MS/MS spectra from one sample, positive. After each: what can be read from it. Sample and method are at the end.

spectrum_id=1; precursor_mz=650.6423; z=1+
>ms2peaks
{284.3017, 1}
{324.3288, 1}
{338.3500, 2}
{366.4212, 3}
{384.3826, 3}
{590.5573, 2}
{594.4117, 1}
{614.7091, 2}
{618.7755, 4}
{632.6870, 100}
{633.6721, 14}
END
Ion formula probably C42H84NO3+. A better scan would help confirm this. Eluted at 3934 s.

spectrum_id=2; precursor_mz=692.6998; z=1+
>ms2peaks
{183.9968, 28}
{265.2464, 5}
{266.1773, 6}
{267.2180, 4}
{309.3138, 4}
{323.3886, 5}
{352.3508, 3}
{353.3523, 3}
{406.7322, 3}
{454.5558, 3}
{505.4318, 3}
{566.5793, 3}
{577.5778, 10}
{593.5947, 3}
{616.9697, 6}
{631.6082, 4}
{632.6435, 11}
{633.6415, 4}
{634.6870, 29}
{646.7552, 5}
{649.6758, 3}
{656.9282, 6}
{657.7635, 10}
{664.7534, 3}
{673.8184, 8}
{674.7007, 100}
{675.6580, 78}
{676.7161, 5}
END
Likely inorganic or metal-containing ion. Eluted at 3936 s.

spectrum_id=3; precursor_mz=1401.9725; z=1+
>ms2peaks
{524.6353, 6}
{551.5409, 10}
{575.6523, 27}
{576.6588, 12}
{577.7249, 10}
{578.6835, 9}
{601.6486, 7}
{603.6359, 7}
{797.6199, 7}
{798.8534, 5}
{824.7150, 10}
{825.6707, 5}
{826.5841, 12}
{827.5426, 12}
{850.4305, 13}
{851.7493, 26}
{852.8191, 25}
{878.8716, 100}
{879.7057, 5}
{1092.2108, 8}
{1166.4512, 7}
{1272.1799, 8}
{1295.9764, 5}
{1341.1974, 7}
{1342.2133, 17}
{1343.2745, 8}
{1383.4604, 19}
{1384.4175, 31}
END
Ion formula probably C77H143O17P2+. Another ion of the same compound would help confirm this. Much of the strong signal is not assigned to this ion. Eluted at 3942 s.

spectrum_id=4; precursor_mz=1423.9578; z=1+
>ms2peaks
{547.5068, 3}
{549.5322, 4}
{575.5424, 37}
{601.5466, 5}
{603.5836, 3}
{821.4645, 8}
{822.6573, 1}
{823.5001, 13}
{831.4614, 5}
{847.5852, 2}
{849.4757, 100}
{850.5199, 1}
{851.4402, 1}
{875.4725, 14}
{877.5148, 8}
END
Ion formula probably C77H142NaO17P2+. A better scan would help confirm this. Much of the strong signal is not assigned to this ion. Eluted at 3944 s.

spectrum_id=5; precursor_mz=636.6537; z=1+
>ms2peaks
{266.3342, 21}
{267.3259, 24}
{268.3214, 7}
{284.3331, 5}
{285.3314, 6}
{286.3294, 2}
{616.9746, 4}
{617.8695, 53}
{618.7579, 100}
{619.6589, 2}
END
Likely inorganic or metal-containing ion. A better scan would help confirm this. Eluted at 3954 s.

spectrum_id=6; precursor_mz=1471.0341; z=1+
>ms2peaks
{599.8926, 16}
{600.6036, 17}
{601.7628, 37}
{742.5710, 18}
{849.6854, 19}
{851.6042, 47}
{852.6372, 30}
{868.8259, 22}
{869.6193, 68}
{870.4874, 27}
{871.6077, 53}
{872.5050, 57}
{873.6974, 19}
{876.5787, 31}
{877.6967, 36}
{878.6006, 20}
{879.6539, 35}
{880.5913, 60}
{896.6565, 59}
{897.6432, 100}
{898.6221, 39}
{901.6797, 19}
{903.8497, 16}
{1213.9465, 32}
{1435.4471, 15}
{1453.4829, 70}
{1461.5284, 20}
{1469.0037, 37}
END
Ion formula probably C81H150NO17P2+. Much of the strong signal is not assigned to this ion. Eluted at 3960 s.

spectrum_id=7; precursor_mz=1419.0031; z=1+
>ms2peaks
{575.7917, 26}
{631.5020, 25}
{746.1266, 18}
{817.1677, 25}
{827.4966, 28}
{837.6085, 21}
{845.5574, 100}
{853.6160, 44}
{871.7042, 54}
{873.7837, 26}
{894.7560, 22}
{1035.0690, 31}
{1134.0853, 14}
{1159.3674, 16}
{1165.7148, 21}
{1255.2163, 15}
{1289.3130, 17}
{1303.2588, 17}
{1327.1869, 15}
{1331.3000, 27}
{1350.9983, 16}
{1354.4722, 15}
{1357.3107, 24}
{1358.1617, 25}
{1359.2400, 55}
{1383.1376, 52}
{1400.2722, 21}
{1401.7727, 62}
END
Ion formula probably C77H146NO17P2+. A better scan would help confirm this. Much of the strong signal is not assigned to this ion. Eluted at 3961 s.

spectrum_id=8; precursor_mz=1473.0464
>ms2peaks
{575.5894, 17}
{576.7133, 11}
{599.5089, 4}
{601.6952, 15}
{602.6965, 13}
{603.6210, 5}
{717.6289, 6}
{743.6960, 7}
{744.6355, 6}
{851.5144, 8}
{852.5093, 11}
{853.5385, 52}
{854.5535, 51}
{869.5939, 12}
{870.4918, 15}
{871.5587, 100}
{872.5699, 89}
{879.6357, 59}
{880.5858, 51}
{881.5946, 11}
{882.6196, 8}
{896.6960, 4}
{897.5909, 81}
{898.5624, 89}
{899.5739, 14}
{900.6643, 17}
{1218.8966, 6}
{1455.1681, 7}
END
Ion formula probably C81H152NO17P2+. A better scan would help confirm this. Much of the strong signal is not assigned to this ion. Eluted at 3964 s.

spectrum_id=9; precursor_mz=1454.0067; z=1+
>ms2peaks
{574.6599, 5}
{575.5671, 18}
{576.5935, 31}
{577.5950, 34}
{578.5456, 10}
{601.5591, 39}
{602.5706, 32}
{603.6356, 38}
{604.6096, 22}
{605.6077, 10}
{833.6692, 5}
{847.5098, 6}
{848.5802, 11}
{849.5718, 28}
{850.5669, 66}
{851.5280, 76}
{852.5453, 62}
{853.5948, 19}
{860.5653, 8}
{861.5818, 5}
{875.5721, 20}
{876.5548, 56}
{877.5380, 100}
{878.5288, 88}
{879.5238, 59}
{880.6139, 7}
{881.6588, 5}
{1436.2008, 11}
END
Ion formula probably C81H147O17P2+. Another ion of the same compound would help confirm this. Much of the strong signal is not assigned to this ion. Eluted at 3965 s.

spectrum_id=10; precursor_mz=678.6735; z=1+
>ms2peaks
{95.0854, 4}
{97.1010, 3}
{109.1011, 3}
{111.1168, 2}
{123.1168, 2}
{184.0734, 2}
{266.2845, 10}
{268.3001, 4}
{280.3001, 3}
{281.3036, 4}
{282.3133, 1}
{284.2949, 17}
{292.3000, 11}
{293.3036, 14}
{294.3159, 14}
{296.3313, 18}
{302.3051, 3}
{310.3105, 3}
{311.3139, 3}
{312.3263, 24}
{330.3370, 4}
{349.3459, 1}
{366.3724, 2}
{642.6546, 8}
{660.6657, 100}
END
Tentatively the lipid Cer 44:1;O2 (C44H87NO3, [M+H]+). Eluted at 3966 s.
Peak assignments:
  95.0854 = C7H11+
  266.2845 = C18H36N+
  284.2949 = C18H38NO+
  292.3000 = C20H38N+
  294.3159 = C20H40N+
  296.3313 = C20H42N+
  312.3263 = C20H42NO+
  642.6546 = C44H84NO+ loss of 2 H2O
  660.6657 = C44H86NO2+ loss of H2O

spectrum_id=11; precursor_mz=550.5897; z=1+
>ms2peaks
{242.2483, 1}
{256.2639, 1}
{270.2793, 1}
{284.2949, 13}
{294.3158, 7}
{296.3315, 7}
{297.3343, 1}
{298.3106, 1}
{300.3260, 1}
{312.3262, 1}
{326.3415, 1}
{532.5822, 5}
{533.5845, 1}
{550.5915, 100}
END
Ion formula probably C37H76NO+. A better scan would help confirm this. Eluted at 3969 s.
Peak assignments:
  242.2483 = C15H32NO+
  256.2639 = C16H34NO+
  270.2793 = C17H36NO+
  284.2949 = C18H38NO+
  294.3158 = C20H40N+
  296.3315 = C20H42N+
  298.3106 = C19H40NO+
  300.3260 = C19H42NO+
  312.3262 = C20H42NO+
  326.3415 = C21H44NO+
  532.5822 = C37H74N+ loss of H2O
  550.5915 = C37H76NO+ precursor

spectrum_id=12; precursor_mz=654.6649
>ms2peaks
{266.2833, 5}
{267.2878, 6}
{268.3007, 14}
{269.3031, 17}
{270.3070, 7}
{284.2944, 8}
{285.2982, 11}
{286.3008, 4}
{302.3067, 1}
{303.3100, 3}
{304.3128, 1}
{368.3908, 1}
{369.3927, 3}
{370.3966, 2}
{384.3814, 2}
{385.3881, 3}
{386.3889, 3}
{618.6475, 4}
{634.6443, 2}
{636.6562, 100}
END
The ion is C42H86NO3+. What was isolated is the M+2 isotope of that ion. Eluted at 3970 s.

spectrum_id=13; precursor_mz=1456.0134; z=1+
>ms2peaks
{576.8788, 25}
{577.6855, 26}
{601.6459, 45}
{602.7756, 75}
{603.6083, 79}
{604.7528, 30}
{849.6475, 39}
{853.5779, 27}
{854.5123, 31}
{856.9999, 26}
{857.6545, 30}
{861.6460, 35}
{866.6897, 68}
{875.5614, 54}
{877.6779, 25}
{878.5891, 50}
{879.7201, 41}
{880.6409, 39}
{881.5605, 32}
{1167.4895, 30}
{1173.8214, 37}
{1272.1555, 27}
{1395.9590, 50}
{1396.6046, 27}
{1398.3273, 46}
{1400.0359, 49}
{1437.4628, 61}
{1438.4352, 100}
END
Ion formula probably C81H149O17P2+. Another ion of the same compound would help confirm this. Much of the strong signal is not assigned to this ion. Eluted at 3973 s.

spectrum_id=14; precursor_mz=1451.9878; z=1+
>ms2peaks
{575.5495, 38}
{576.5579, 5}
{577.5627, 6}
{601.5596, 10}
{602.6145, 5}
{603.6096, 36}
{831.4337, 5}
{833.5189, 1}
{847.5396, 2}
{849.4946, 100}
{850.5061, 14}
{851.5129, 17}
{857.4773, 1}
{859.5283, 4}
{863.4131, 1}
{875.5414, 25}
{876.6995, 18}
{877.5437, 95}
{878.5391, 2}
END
Ion formula probably C79H146NaO17P2+. A better scan would help confirm this. Much of the strong signal is not assigned to this ion. Eluted at 3992 s.

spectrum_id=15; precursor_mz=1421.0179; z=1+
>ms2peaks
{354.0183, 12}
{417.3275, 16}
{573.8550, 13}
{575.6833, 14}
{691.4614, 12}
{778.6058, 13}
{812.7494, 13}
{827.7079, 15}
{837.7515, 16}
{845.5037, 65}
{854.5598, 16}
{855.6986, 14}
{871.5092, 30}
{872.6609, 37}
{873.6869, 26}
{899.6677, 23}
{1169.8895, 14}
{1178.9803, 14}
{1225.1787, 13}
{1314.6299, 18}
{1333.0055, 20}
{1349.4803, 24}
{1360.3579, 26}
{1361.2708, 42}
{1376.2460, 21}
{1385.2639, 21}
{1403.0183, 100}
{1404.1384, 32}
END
Ion formula probably C77H148NO17P2+. Eluted at 4001 s.

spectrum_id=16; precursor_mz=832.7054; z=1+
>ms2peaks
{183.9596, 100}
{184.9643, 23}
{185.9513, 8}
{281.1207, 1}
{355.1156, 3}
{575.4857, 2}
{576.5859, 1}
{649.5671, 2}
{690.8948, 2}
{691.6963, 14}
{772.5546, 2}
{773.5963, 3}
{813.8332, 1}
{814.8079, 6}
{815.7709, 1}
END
Ion formula probably C48H97NO7P+. What was isolated is the M+2 isotope of that ion. Eluted at 4003 s.

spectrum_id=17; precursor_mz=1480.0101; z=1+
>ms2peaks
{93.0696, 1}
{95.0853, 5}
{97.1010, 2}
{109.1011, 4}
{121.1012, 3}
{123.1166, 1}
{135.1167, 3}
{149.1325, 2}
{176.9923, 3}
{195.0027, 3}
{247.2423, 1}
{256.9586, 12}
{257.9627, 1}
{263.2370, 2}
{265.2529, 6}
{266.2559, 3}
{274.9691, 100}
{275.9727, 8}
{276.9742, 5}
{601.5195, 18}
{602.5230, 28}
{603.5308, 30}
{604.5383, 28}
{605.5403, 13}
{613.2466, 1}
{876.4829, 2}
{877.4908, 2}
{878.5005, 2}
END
Ion formula probably C81H148NaO17P2+. What was isolated is the M+2 isotope of that ion. Eluted at 4006 s.

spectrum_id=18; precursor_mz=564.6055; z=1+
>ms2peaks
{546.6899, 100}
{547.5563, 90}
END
The ion is C38H78NO+. A better scan would help confirm this. Eluted at 4008 s.

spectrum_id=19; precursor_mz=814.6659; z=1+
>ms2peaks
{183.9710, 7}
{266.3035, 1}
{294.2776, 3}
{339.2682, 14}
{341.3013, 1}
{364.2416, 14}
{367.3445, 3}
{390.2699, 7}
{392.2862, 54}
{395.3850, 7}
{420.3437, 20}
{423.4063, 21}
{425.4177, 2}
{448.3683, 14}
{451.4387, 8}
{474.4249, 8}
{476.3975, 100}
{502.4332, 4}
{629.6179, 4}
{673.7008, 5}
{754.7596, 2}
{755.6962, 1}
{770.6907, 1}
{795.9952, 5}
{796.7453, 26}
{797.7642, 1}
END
The ion is C47H93NO7P+. Likely class: Glycerophospholipids. A better scan would help confirm this. Eluted at 4011 s.
Peak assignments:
  339.2682 = C24H35O+

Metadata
Sample origin: Homo sapiens
Acquired on: LTQ Orbitrap Velos
Study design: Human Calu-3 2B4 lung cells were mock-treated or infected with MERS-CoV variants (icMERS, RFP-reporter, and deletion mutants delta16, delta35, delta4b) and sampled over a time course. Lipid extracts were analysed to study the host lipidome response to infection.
This injection: treatment: icMERS-CoV infection; method: lipidomics, positive mode; material: Calu-3 2B4 cells; time: 0 hours
Title: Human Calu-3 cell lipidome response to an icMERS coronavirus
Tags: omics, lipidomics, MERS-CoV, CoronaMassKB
